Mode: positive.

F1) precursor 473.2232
strong (>30%): 70.065 [C4H8N+] 227.102 [C10H15N2O4+]
medium (5-30%): 72.081 [C4H10N+] 84.045 [C4H6NO+] 84.081 [C5H10N+] 86.097 [C5H12N+] 102.055 [C4H8NO2+] 114.066 [C4H8N3O+] 116.071 [C5H10NO2+] 118.086 [C5H12NO2+] 129.102 [C6H13N2O+] 183.112 [C9H15N2O2+] 189.087 [C7H13N2O4+] 199.107 [C9H15N2O3+] 215.138 [C10H19N2O3+] 229.118 [C10H17N2O4+]
weak (<5%): 86.060 [C4H8NO+] 101.071 110.071 130.086 173.091 187.108 200.111 228.107 245.114 [C10H17N2O5+] 356.144 [C15H22N3O7+ (loss of C5H11NO2)]
Result: C20H33N4O9+; most likely C20H32N4O9 as [M+H]+. No structure assigned. A better scan would help confirm this. Elutes at 50 s.
Candidates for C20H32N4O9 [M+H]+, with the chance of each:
- CC(C)C(NC(=O)C(CCC(=O)O)NC(=O)C(CCC(=O)O)NC(=O)C1CCCN1)C(=O)O (in silico): 10%
- not listed: 90%

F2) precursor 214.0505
strong (>30%): 70.065 [C4H8N+ (loss of C3H5NaO3S)] 72.081 [C4H10N+ (loss of C3H3NaO3S)] 84.081 [C5H10N+ (loss of C2H3NaO3S)] 86.097 [C5H12N+ (loss of C2HNaO3S)] 116.071 [C5H10NO2+ (loss of C2H3NaOS)] 155.070 214.051 [precursor]
medium (5-30%): 55.055 [C4H7+ (loss of C3H6NNaO3S)] 69.070 [C5H9+ (loss of C2H4NNaO3S)] 81.070 [C6H9+ (loss of CH4NNaO3S)] 84.045 [C4H6NO+ (loss of C3H7NaO2S)] 84.960 86.060 [C4H8NO+ (loss of C3H5NaO2S)] 87.044 [C4H7O2+ (loss of C3H6NNaOS)] 88.076 [C4H10NO+ (loss of C3H3NaO2S)] 95.049 [C6H7O+ (loss of CH6NNaO2S)] 95.086 [C7H11+ (loss of H2NNaO3S)] 107.049 [C7H7O+ (loss of H6NNaO2S)] 109.065 [C7H9O+ (loss of H4NNaO2S)] 110.071 128.071 [C6H10NO2+ (loss of CH3NaOS)] 129.102 137.060 137.107 150.055 151.076 158.928 168.065 168.104 169.133 176.938 179.070 196.061 196.096 197.080
weak (<5%): 114.055 [C5H8NO2+ (loss of C2H5NaOS)]
Result: [M+Na]+ of C7H13NO3S; best candidate, uncertain: 3-(2-acetamidoethylsulfanyl)propanoic acid, CC(=O)NCCSCCC(=O)O. Likely class: Carboxylic acids and derivatives. This ion alone may not settle the call. Elutes at 48 s.

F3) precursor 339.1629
strong (>30%): 70.066 [C4H8N+] 84.081 [C5H10N+] 86.097 [C5H12N+] 120.081 [C8H10N+] 177.102 [C10H13N2O+ (loss of C3H11N2NaO4)] 226.080 [C7H13N3NaO4+ (loss of C6H11NO)] 339.162 [precursor]
medium (5-30%): 60.045 [C2H6NO+] 72.081 [C4H10N+] 74.060 [C3H8NO+] 84.045 [C4H6NO+] 88.039 [C3H6NO2+] 102.055 [C4H8NO2+] 110.071 [C5H8N3+] 116.071 [C5H10NO2+] 121.084 126.091 [C7H12NO+] 129.102 [C6H13N2O+] 130.050 [C5H8NO3+] 130.086 [C6H12NO2+] 132.081 [C9H10N+] 155.043 [C4H8N2NaO3+ (loss of C9H16N2O2)] 167.082 [C8H11N2O2+ (loss of C5H13N2NaO3)] 178.105 188.071 [C11H10NO2+ (loss of C2H14N3NaO3)] 193.133 [C11H17N2O+ (loss of C2H7N2NaO4)] 205.097 [C11H13N2O2+ (loss of C2H11N2NaO3)] 207.113 [C11H15N2O2+ (loss of C2H9N2NaO3)] 227.064 [C7H12N2NaO5+ (loss of C6H12N2)]
weak (<5%): 85.028 [C4H5O2+] 114.067 [C4H8N3O+] 127.039 [C6H7O3+] 128.070 [C6H10NO2+] 147.077 209.054 [C7H10N2NaO4+ (loss of C6H14N2O)] 322.136 [C13H21N3NaO5+ (loss of NH3)]
Result: C13H24N4NaO5+; most likely C13H24N4O5 as [M+Na]+. No structure assigned. Elutes at 49 s.

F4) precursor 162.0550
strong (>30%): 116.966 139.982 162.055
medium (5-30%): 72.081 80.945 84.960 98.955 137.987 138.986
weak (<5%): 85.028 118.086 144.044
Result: Best ion formula, uncertain: C9H8NO2+. The call may need more than this one scan. Much of the strong signal is not assigned to this ion. Elutes at 48 s.

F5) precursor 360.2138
strong (>30%): 72.081 [C4H10N+] 86.097 [C5H12N+] 185.165 [C10H21N2O+ (loss of C6H9NO5)]
medium (5-30%): 60.056 70.066 [C4H8N+] 84.044 [C4H6NO+] 84.081 [C5H10N+] 87.100 116.071 [C5H10NO2+] 129.102 [C6H13N2O+] 130.050 [C5H8NO3+] 143.118 [C7H15N2O+] 148.060 [C5H10NO4+] 171.113 [C8H15N2O2+ (loss of C8H15NO4)] 175.119 186.168 189.124 [C8H17N2O3+ (loss of C8H13NO3)] 213.160 [C11H21N2O2+ (loss of C5H9NO4)] 260.112 [C11H18NO6+ (loss of C5H12N2)] 261.144 [C11H21N2O5+ (loss of C5H9NO)] 344.173
weak (<5%): 112.087 [C5H10N3+] 114.066 [C4H8N3O+] 132.102 157.108 214.163
Result: [M+H]+ of C16H29N3O6; a weak lead is Leu-Val-Glu, CC(C)CC(N)C(=O)NC(C(=O)NC(CCC(=O)O)C(=O)O)C(C)C or something close to it. Elutes at 50 s.
Candidates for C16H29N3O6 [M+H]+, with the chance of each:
- Leu-Val-Glu, CC(C)CC(N)C(=O)NC(C(=O)NC(CCC(=O)O)C(=O)O)C(C)C: 8%
- Val-Leu-Glu, CC(C)CC(NC(=O)C(N)C(C)C)C(=O)NC(CCC(=O)O)C(=O)O: 6%
- not listed: 86%

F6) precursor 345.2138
strong (>30%): 72.081 [C4H10N+] 86.097 [C5H12N+] 118.086 [C5H12NO2+] 182.129 [C9H16N3O+ (loss of C6H13NO4)] 183.113 [C9H15N2O2+ (loss of C6H14N2O3)] 200.139 [C9H18N3O2+ (loss of C6H11NO3)] 327.202 [C15H27N4O4+ (loss of H2O)]
medium (5-30%): 70.065 [C4H8N+] 83.060 [C4H7N2+] 84.045 [C4H6NO+] 84.081 [C5H10N+] 101.071 [C4H9N2O+] 110.071 [C5H8N3+] 116.071 [C5H10NO2+] 129.102 [C6H13N2O+] 138.091 [C8H12NO+] 155.118 [C8H15N2O+ (loss of C7H14N2O4)] 184.116 185.128 [C9H17N2O2+ (loss of C6H12N2O3)] 185.165 [C10H21N2O+ (loss of C5H8N2O4)] 210.124 [C10H16N3O2+ (loss of C5H13NO3)] 211.107 [C10H15N2O3+ (loss of C5H14N2O2)] 228.134 [C10H18N3O3+ (loss of C5H11NO2)] 231.097 [C9H15N2O5+ (loss of C6H14N2)] 328.204
weak (<5%): 73.084 74.060 [C3H8NO+] 119.090 157.133
Result: [M+H]+ of C15H28N4O5; a weak lead is Gln-Val-Val, CC(C)C(NC(=O)C(NC(=O)C(N)CCC(N)=O)C(C)C)C(=O)O or something close to it. Elutes at 50 s.
Candidates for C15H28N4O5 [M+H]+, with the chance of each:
- Gln-Val-Val, CC(C)C(NC(=O)C(NC(=O)C(N)CCC(N)=O)C(C)C)C(=O)O: 39%
- not listed: 61%

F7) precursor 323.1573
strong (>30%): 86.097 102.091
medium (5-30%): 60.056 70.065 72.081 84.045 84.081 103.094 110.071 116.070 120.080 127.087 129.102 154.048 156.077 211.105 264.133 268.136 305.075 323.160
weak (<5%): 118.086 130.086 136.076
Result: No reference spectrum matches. No formula scored well. By mass alone: 120.080 C8H10N+, 116.070 C5H10NO2+, 86.097 C5H12N+, 84.081 C5H10N+, 84.045 C4H6NO+, 72.081 C4H10N+, 70.065 C4H8N+. Often a marker: 86.097 (leucine or isoleucine immonium), 84.081 (lysine or pipecolate immonium), 70.065 (proline immonium); isomers are possible. Elutes at 49 s.

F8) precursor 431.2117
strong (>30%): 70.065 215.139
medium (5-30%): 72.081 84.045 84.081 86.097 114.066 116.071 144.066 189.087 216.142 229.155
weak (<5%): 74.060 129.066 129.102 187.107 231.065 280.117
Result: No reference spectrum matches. Candidate ion formulas, none certain: C22H31N4O3S+ (93% of fragment height). By mass alone: 144.066 C6H10NO3+, 116.071 C5H10NO2+, 86.097 C5H12N+, 84.081 C5H10N+, 84.045 C4H6NO+, 72.081 C4H10N+, 70.065 C4H8N+. Often a marker: 86.097 (leucine or isoleucine immonium), 70.065 (proline immonium); isomers are possible. Elutes at 47 s.

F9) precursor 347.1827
strong (>30%): 72.081 [C4H10N+] 86.096 [C5H12N+] 132.102 [C6H14NO2+] 186.112 [C9H16NO3+ (loss of C6H11NO4)] 293.149 [C15H21N2O4+ (loss of 3 H2O)] 311.159 [C15H23N2O5+ (loss of 2 H2O)]
medium (5-30%): 60.045 [C2H6NO+] 70.066 [C4H8N+] 74.060 [C3H8NO+] 84.044 [C4H6NO+] 84.081 [C5H10N+] 102.055 [C4H8NO2+] 116.071 [C5H10NO2+] 118.086 [C5H12NO2+] 126.055 [C6H8NO2+] 126.091 [C7H12NO+] 130.086 [C6H12NO2+] 150.092 [C9H12NO+ (loss of C6H15NO6)] 154.050 [C7H8NO3+ (loss of C8H19NO4)] 168.101 [C9H14NO2+ (loss of C6H13NO5)] 171.076 [C7H11N2O3+ (loss of C8H16O4)] 173.129 [C8H17N2O2+ (loss of C7H10O5)] 185.165 [C10H21N2O+ (loss of C5H6O6)] 188.103 189.087 [C7H13N2O4+ (loss of C8H14O3)] 201.123 [C9H17N2O3+ (loss of C6H10O4)] 204.124 [C9H18NO4+ (loss of C6H9NO3)] 213.160 [C11H21N2O2+ (loss of C4H6O5)] 215.139 [C10H19N2O3+ (loss of C5H8O4)] 216.098 217.082 [C8H13N2O5+ (loss of C7H14O2)] 219.134 [C9H19N2O4+ (loss of C6H8O3)] 294.152 312.161 329.171 [C15H25N2O6+ (loss of H2O)] 330.170
Result: Best ion formula, uncertain: C15H27N2O7+. Elutes at 49 s.

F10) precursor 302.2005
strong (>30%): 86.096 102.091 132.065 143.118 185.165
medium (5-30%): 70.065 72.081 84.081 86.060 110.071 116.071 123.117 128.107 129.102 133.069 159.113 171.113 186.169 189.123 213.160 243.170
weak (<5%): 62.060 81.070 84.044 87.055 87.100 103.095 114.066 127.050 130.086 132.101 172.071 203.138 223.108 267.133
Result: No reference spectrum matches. No formula scored well. By mass alone: 123.117 C9H15+, 86.096 C5H12N+, 86.060 C4H8NO+, 84.081 C5H10N+, 72.081 C4H10N+, 70.065 C4H8N+. Often a marker: 86.096 (leucine or isoleucine immonium), 84.081 (lysine or pipecolate immonium), 70.065 (proline immonium); isomers are possible. Elutes at 49 s.

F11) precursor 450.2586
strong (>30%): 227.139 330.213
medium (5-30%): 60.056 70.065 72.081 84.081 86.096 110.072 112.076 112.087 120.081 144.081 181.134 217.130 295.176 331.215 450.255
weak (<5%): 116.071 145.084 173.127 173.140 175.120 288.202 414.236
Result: Best ion formula, uncertain: C21H41NO7P+. The call may need more than this one scan. Elutes at 51 s.

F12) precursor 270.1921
strong (>30%): 211.144 [C11H19N2O2+ (loss of CH5N3)] 270.193 [precursor]
medium (5-30%): 70.065 [C4H8N+] 84.081 [C5H10N+ (loss of C7H14N4O2)] 86.097 [C5H12N+ (loss of C7H12N4O2)] 98.060 [C5H8NO+ (loss of C7H16N4O)] 127.039 128.107 [C7H14NO+ (loss of C5H10N4O)] 148.112 [C10H14N+ (loss of C2H10N4O2)] 156.077 [C6H10N3O2+ (loss of C6H14N2)] 183.149 [C10H19N2O+ (loss of C2H5N3O)] 212.147 242.197 [C11H24N5O+ (loss of CO)] 253.166 [C12H21N4O2+ (loss of NH3)]
weak (<5%): 60.056 72.081 [C4H10N+ (loss of C8H14N4O2)] 74.060 84.045 97.076 110.072 [C5H8N3+ (loss of C7H16N2O2)] 112.087 [C5H10N3+ (loss of C7H14N2O2)] 116.071 [C5H10NO2+ (loss of C7H14N4)] 120.081 [C8H10N+ (loss of C4H14N4O2)] 140.071 141.103 149.060 157.108 [C6H13N4O+ (loss of C6H11NO)] 182.166 [C10H20N3+ (loss of C2H4N2O2)] 183.113 [C9H15N2O2+ (loss of C3H9N3)] 184.153 210.160
Result: [M+H]+ of C12H23N5O2; a weak lead is cyclo(L-Leu-Arg), CC(C)CC1NC(=O)C(CCCNC(=N)N)NC1=O or something close to it. Elutes at 47 s.
Candidates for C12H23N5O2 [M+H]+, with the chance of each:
- cyclo(L-Leu-Arg), CC(C)CC1NC(=O)C(CCCNC(=N)N)NC1=O: 36%
- CCC(C)C1NC(=O)C(CCCNC(=N)N)NC1=O (in silico): 8%
- not listed: 56%

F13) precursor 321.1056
strong (>30%): 116.071 [C5H10NO2+] 261.084 [C11H14N2NaO4+ (loss of C2H4O2)] 267.134 321.106 [precursor]
medium (5-30%): 60.045 [C2H6NO+] 70.065 [C4H8N+] 72.081 [C4H10N+] 74.060 [C3H8NO+] 84.044 [C4H6NO+] 84.081 [C5H10N+] 85.040 [C3H5N2O+] 86.097 [C5H12N+] 98.060 [C5H8NO+] 108.044 [C6H6NO+] 110.071 129.102 [C6H13N2O+ (loss of C7H5NaO5)] 130.065 [C9H8N+ (loss of C4H10NNaO6)] 132.081 [C9H10N+ (loss of C4H8NNaO6)] 132.102 [C6H14NO2+ (loss of C7H4NNaO4)] 136.076 [C8H10NO+ (loss of C5H8NNaO5)] 143.081 [C6H11N2O2+ (loss of C7H7NaO4)] 143.118 [C7H15N2O+ (loss of C6H3NaO5)] 144.080 [C10H10N+ (loss of C3H8NNaO6)] 156.077 [C9H11NNa+ (loss of C4H7NO6)] 159.092 [C10H11N2+ (loss of C3H7NaO6)] 161.092 [C6H13N2O3+ (loss of C7H5NaO3)] 170.060 [C11H8NO+ (loss of C2H10NNaO5)] 173.129 189.087 [C7H13N2O4+ (loss of C6H5NaO2)] 221.129 262.088 268.138 302.171 303.098
weak (<5%): 88.039 [C3H6NO2+] 171.077 [C7H11N2O3+ (loss of C6H7NaO3)]
Result: Best ion formula, uncertain: C13H18N2NaO6+. This ion alone may not settle the call. Elutes at 52 s.

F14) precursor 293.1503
strong (>30%): 70.065 [C4H8N+] 84.081 [C5H10N+] 86.097 [C5H12N+] 206.081 [C11H12NO3+ (loss of C4H9NO)] 234.076 [C12H12NO4+ (loss of C3H9N)] 293.149 [precursor]
medium (5-30%): 56.050 [C3H6N+] 72.081 [C4H10N+] 84.044 [C4H6NO+] 88.039 [C3H6NO2+] 110.071 116.071 [C5H10NO2+ (loss of C10H11NO2)] 122.096 [C8H12N+ (loss of C7H9NO4)] 129.102 [C6H13N2O+ (loss of C9H8O3)] 130.050 [C5H8NO3+ (loss of C10H13NO)] 130.087 [C6H12NO2+ (loss of C9H9NO2)] 132.066 [C5H10NO3+ (loss of C10H11NO)] 132.102 [C6H14NO2+ (loss of C9H7NO2)] 138.053 148.039 [C8H6NO2+ (loss of C7H15NO2)] 162.055 [C9H8NO2+ (loss of C6H13NO2)] 197.089 203.997 207.084 222.008 230.139 235.079 275.149 276.145
weak (<5%): 60.045 [C2H6NO+] 85.065 86.060 [C4H8NO+] 87.044 [C4H7O2+] 118.086 120.081 [C8H10N+ (loss of C7H11NO4)] 128.107
Result: Best ion formula, uncertain: C15H21N2O4+. A better scan would help confirm this. Elutes at 48 s.

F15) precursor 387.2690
strong (>30%): 70.065 [C4H8N+] 86.096 [C5H12N+] 387.271 [precursor]
medium (5-30%): 60.056 72.081 [C4H10N+] 74.060 [C3H8NO+] 83.060 [C4H7N2+] 84.044 [C4H6NO+] 84.081 [C5H10N+] 87.055 [C3H7N2O+] 88.039 [C3H6NO2+] 101.071 [C4H9N2O+] 102.055 [C4H8NO2+] 110.071 [C5H8N3+] 112.087 [C5H10N3+] 114.066 [C4H8N3O+] 116.071 [C5H10NO2+] 118.086 [C5H12NO2+] 128.082 [C5H10N3O+] 129.066 [C5H9N2O2+] 129.102 [C6H13N2O+] 130.086 [C6H12NO2+] 132.102 [C6H14NO2+] 140.081 [C6H10N3O+] 144.102 [C7H14NO2+] 157.108 [C6H13N4O+] 169.133 [C9H17N2O+] 197.128 [C10H17N2O2+ (loss of C7H18N4O2)] 211.157 212.103 [C9H14N3O3+ (loss of C8H21N3O)] 215.139 [C10H19N2O3+ (loss of C7H16N4O)] 239.113 240.098 270.192 [C12H24N5O2+ (loss of C5H11NO2)] 274.187 [C11H24N5O3+ (loss of C6H11NO)] 370.204
Result: [M+H]+ of C17H34N6O4; a weak lead is isoleucylvalylarginine, CCC(C)C(N)C(=O)NC(C(=O)NC(CCCN=C(N)N)C(=O)O)C(C)C or something close to it. Likely class: Polypeptides. Elutes at 49 s.

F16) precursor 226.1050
strong (>30%): 70.065 [C4H8N+ (loss of C5H9NaO4)] 140.071 [C7H10NO2+ (loss of C2H7NaO2)] 180.066 182.081 226.106 [precursor]
medium (5-30%): 71.049 [C4H7O+ (loss of C5H10NNaO3)] 82.065 [C5H8N+ (loss of C4H9NaO4)] 84.044 [C4H6NO+ (loss of C5H11NaO3)] 84.081 [C5H10N+ (loss of C4H7NaO4)] 86.096 [C5H12N+ (loss of C4H5NaO4)] 87.044 [C4H7O2+ (loss of C5H10NNaO2)] 105.070 [C8H9+ (loss of CH8NNaO4)] 116.070 [C5H10NO2+ (loss of C4H7NaO2)] 120.081 [C8H10N+ (loss of CH7NaO4)] 126.055 [C6H8NO2+ (loss of C3H9NaO2)] 126.089 [C5H13NNaO+ (loss of C4H4O3)] 136.076 [C8H10NO+ (loss of CH7NaO3)] 152.071 [C8H10NO2+ (loss of CH7NaO2)] 154.086 [C8H12NO2+ (loss of CH5NaO2)] 155.011 162.091 179.117 180.113 181.069 181.097 208.059 208.097 209.131
weak (<5%): 95.049 [C6H7O+ (loss of C3H10NNaO3)] 98.984 107.085 [C8H11+ (loss of CH6NNaO4)] 121.101 134.060 [C8H8NO+ (loss of CH9NaO3)] 184.969 209.077 [C9H14NaO4+ (loss of NH3)] 209.093
Result: Best ion formula, uncertain: C9H17NNaO4+. This ion alone may not settle the call. Elutes at 48 s.

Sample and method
Species: Mus musculus
Instrument: Q Exactive
Study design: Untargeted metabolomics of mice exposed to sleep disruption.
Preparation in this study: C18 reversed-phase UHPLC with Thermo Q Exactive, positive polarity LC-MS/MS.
Sample: strain: C57BL/6N; treatment: sleep disruption (group not specified); method: C18 reversed-phase UHPLC, positive mode, Q Exactive
Data set: ONR MouseStudy
